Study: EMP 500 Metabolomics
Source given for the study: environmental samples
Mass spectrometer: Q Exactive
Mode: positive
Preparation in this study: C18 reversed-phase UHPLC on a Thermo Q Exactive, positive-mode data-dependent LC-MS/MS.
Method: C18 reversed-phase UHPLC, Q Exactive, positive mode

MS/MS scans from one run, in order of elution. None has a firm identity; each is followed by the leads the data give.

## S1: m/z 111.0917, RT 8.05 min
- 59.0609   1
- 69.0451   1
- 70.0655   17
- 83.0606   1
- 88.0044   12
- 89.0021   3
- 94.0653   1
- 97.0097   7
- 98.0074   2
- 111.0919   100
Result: The ion is C6H11N2+.

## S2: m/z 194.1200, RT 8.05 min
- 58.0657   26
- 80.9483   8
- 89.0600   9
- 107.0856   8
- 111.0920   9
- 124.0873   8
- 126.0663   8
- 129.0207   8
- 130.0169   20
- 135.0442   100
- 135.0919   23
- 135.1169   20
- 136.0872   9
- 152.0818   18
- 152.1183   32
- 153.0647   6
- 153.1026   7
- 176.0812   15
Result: By mass alone: 89.0600 C4H9O2+, 58.0657 C3H8N+. No confident formula. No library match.

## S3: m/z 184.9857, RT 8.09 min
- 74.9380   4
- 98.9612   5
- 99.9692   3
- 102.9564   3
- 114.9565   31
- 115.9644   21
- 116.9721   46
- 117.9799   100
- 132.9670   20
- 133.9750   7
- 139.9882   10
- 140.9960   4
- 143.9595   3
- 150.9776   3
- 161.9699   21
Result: Reads as inorganic or metal-containing ion.

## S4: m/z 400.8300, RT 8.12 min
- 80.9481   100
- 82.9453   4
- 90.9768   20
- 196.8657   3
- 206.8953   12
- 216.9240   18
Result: Reads as inorganic or metal-containing ion.

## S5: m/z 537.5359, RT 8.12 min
- 80.9482   13
- 82.9450   3
- 216.9234   3
- 281.2953   30 (C18H37N2+)
- 282.2787   100 (C18H36NO+)
- 283.2830   8
- 299.3056   20 (C18H39N2O+)
Result: [M+H]+ of C34H68N2O2; a weak lead is N-[2-(hexadecanoylamino)ethyl]hexadecanamide, CCCCCCCCCCCCCCCC(=O)NCCNC(=O)CCCCCCCCCCCCCCC or something close to it. Class: Fatty Acyls. This scan alone may not settle the call.
Structure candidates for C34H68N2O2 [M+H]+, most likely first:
N-[2-(hexadecanoylamino)ethyl]hexadecanamide, CCCCCCCCCCCCCCCC(=O)NCCNC(=O)CCCCCCCCCCCCCCC 0.68
2-hexyl-N-[2-(2-hexyldecanoylamino)ethyl]decanamide, CCCCCCCCC(CCCCCC)C(=O)NCCNC(=O)C(CCCCCC)CCCCCCCC 0.04
not listed 0.28

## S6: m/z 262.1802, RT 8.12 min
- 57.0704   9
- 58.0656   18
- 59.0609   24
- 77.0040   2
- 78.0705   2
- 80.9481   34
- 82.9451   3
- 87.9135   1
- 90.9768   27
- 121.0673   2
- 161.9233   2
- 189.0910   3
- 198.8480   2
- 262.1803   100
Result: Best ion formula, uncertain: C16H24NO2+. This scan alone may not settle the call.

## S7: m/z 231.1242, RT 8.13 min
- 80.9478   2
- 82.0653   1 (C5H8N+)
- 83.0604   2 (C4H7N2+)
- 90.9769   13
- 107.0605   7 (C6H7N2+)
- 124.0867   3 (C6H10N3+)
- 124.8597   2
- 125.0715   2 (C6H9N2O+)
- 148.0867   13 (C8H10N3+ loss of C4H5NO)
- 149.0715   32 (C8H9N2O+ loss of C4H6N2)
- 150.0665   8 (C7H8N3O+ loss of C5H7N)
- 162.9981   17
- 166.9877   2
- 179.0160   1
- 189.1139   24 (C10H13N4+ loss of C2H2O)
- 190.0980   21 (C10H12N3O+ loss of C2H3N)
- 208.8376   1
- 231.1243   100 (C12H15N4O+ precursor)
Result: The ion is C12H15N4O+. This scan alone may not settle the call.

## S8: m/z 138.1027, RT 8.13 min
- 56.0500   3 (C3H6N+ loss of C4H6N2)
- 56.9654   1
- 57.0452   2 (C2H5N2+ loss of C5H7N)
- 70.0655   1 (C4H8N+ loss of C3H4N2)
- 80.0497   2 (C5H6N+ loss of C2H6N2)
- 80.9481   7
- 94.0651   1 (C6H8N+ loss of CH4N2)
- 95.0605   1 (C5H7N2+ loss of C2H5N)
- 96.0809   2 (C6H10N+ loss of CH2N2)
- 97.0762   7 (C5H9N2+ loss of C2H3N)
- 98.0601   2
- 98.0715   1 (C4H8N3+ loss of C3H4)
- 98.0966   2 (C6H12N+ loss of CN2)
- 110.0713   1 (C5H8N3+ loss of C2H4)
- 111.0555   1
- 111.0918   1 (C6H11N2+ loss of HCN)
- 121.0763   3 (C7H9N2+ loss of NH3)
- 138.1026   100 (C7H12N3+ precursor)
Result: Best ion formula, uncertain: C7H12N3+.

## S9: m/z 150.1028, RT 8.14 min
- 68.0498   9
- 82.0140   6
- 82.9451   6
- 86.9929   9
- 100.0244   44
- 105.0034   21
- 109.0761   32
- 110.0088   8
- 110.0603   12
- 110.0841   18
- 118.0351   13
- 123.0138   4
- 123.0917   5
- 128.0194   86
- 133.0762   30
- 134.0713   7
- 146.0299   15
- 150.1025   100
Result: The ion is C8H12N3+.

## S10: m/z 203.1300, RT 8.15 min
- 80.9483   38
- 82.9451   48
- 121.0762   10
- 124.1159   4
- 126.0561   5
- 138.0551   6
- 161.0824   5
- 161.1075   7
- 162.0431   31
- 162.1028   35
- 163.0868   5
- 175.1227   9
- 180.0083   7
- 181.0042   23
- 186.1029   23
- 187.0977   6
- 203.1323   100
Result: Precursor loses NH3 to 186.1029, C3H6 to 161.0824. By mass alone: 161.1075 C10H13N2+, 121.0762 C7H9N2+. No confident formula. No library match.

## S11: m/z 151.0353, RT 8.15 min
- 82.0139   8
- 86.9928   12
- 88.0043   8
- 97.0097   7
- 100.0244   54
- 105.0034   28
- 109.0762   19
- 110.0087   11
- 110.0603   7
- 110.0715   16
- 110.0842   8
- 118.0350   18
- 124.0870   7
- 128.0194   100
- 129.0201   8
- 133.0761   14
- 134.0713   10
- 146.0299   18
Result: Likely magnesium adduct ion: MgC5H7N2O2+.

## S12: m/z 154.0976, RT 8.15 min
- 59.0609   36 (C2H7N2+ loss of C5H5NO)
- 70.0655   23 (C4H8N+ loss of C3H4N2O)
- 71.0608   14 (C3H7N2+ loss of C4H5NO)
- 89.0129   38
- 95.0605   22 (C5H7N2+ loss of C2H5NO)
- 96.0808   17 (C6H10N+ loss of CH2N2O)
- 98.0181   60
- 109.0761   28 (C6H9N2+ loss of CH3NO)
- 111.0918   19 (C6H11N2+ loss of HNCO)
- 112.0759   13 (C6H10NO+ loss of CH2N2)
- 112.0871   58 (C5H10N3+ loss of C2H2O)
- 112.1122   15
- 113.0710   19 (C5H9N2O+ loss of C2H3N)
- 113.1075   37
- 126.0663   70 (C5H8N3O+ loss of C2H4)
- 130.0167   17
- 136.0867   26 (C7H10N3+ loss of H2O)
- 154.0972   100 (C7H12N3O+ precursor)
Result: Likely formula C7H11N3O ([M+H]+, ion C7H12N3O+).
Structure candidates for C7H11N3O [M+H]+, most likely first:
N-Acetylhistamine, CC(=O)NCCc1c[nH]cn1 0.14
not listed 0.86

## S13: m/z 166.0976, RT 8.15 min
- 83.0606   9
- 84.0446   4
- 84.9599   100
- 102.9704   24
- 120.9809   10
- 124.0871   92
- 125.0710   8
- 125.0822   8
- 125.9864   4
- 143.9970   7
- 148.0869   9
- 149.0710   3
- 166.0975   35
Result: Best ion formula, uncertain: C8H12N3O+.

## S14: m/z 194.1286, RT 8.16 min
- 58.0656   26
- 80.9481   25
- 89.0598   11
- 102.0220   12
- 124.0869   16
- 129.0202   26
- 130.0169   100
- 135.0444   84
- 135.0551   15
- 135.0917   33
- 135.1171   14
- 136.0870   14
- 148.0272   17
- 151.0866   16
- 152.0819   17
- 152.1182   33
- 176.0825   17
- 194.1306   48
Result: Best ion formula, uncertain: C10H16N3O+.

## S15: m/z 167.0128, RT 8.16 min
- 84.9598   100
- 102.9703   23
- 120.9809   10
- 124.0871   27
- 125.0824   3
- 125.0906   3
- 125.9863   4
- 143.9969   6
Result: Likely calcium adduct ion: CaC5H7N2O2+.

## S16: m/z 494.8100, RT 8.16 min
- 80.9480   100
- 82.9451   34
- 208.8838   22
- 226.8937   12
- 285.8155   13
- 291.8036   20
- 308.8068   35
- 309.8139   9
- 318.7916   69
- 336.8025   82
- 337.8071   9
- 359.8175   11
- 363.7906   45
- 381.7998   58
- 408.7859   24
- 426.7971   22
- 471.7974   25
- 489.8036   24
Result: Reads as inorganic or metal-containing ion.

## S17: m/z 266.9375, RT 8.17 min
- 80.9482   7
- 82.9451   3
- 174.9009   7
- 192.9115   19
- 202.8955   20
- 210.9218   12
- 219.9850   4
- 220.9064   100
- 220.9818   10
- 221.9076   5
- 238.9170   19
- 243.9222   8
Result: Reads as inorganic or metal-containing ion.

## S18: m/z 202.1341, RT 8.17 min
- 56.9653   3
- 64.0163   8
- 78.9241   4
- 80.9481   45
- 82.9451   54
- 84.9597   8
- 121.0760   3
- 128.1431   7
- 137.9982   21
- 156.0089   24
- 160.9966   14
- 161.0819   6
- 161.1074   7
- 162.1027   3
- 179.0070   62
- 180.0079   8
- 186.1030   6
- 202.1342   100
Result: Best ion formula, uncertain: C12H16N3+. This scan alone may not settle the call. Much of the strong signal is not assigned to this ion.

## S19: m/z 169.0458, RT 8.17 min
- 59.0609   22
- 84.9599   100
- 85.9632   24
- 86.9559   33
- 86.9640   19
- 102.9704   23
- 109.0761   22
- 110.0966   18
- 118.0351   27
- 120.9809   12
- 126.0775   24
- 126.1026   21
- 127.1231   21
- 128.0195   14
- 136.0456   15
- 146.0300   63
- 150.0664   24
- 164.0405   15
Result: No confident formula. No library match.

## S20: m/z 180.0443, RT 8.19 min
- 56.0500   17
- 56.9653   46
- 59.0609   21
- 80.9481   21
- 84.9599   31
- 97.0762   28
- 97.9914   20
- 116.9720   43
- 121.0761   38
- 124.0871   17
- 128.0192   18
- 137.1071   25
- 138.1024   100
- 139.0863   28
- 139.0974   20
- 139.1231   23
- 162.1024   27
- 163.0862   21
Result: Likely calcium adduct ion: CaC6H10N3O+. This scan alone may not settle the call.

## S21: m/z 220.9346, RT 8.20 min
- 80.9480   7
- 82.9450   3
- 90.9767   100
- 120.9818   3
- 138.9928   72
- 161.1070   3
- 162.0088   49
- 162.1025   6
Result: Reads as inorganic or metal-containing ion. This scan alone may not settle the call.

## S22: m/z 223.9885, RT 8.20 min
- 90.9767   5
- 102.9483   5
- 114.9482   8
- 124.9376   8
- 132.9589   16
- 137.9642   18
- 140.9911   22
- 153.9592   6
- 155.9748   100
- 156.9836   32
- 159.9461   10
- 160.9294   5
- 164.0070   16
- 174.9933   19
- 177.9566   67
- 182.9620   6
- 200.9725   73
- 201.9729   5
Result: Reads as inorganic or metal-containing ion.

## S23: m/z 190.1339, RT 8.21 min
- 73.0287   15
- 80.9481   4
- 84.9599   3
- 107.0606   4 (C6H7N2+ loss of C5H9N)
- 109.0763   5 (C6H9N2+ loss of C5H7N)
- 118.0862   9
- 121.9662   9
- 132.0808   4 (C9H10N+ loss of C2H6N2)
- 148.0869   14 (C8H10N3+ loss of C3H6)
- 149.0712   4
- 149.0829   5
- 149.1073   7 (C9H13N2+ loss of C2H3N)
- 150.0917   3
- 150.1031   3 (C8H12N3+ loss of C3H4)
- 172.0865   5
- 173.0824   6
- 173.1069   11 (C11H13N2+ loss of NH3)
- 190.1348   100 (C11H16N3+ precursor)
Result: Best ion formula, uncertain: C11H16N3+. The call may need more than this one scan.

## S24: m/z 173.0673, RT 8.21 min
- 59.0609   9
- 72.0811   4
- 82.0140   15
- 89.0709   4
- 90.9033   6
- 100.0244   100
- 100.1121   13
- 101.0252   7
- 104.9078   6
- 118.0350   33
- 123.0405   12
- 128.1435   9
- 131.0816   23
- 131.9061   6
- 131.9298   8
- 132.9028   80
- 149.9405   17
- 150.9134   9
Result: By mass alone: 59.0609 C2H7N2+. No confident formula. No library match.

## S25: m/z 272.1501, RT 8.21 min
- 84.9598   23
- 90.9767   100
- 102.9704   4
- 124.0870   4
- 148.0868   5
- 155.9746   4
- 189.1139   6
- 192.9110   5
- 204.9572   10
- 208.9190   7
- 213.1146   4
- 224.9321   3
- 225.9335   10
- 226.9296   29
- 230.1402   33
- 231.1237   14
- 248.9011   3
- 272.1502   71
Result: Best ion formula, uncertain: C14H18N5O+. This ion alone may not settle the call. Much of the strong signal is not assigned to this ion.
